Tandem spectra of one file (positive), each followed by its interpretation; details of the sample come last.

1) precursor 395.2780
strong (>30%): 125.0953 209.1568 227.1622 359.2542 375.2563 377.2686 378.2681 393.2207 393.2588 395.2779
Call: Ion formula probably C23H39O5+. This scan alone may not settle the call. Some main peaks are unassigned, so the spectrum may be mixed. Retention 4.9 min.

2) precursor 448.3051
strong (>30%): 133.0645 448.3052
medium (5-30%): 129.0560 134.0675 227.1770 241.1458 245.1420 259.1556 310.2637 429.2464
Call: Ion formula probably C26H42NO5+. This spectrum alone may not be enough to confirm it. Retention 4.9 min.

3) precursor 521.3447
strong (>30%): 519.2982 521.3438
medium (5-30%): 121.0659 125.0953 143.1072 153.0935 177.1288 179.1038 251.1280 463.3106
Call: Small ions: 143.1072 C8H15O2+, 121.0659 C8H9O+. No formula scored well. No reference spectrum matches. Retention 4.9 min.

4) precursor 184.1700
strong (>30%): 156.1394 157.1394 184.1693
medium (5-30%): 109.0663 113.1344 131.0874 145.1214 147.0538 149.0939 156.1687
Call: Likely formula C11H21NO ([M+H]+, ion C11H22NO+). Retention 4.9 min.

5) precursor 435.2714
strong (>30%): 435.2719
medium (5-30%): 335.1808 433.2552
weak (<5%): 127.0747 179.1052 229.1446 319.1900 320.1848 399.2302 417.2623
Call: Mass differences fit H2O to 417.2623. Ranked ion formulas (unconfirmed): C20H39N2O8+, score 0.36. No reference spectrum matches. Retention 4.9 min.

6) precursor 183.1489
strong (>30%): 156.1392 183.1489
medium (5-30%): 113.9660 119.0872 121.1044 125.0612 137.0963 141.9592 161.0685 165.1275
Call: Ion formula probably C10H19N2O+. This scan alone may not settle the call. Retention 4.9 min.

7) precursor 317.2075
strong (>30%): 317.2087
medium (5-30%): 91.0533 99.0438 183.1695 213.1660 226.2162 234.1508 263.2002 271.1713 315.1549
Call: Ion formula probably C18H30NaO3+. Another ion of the same compound would help confirm this. Some main peaks are unassigned, so the spectrum may be mixed. Retention 5.0 min.

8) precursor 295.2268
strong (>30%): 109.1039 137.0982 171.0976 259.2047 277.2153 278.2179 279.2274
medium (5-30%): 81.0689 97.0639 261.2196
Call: Ion formula C18H31O3+; adduct and structure open. Some main peaks are unassigned, so the spectrum may be mixed. Retention 5.0 min.

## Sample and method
Listed for the study as a whole: Homo sapiens, environmental samples
Instrument: maXis
Preparation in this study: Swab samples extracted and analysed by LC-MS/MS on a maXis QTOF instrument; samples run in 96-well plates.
This injection: material: house floor surface
Study: Amazon skin and environmental samples
Repository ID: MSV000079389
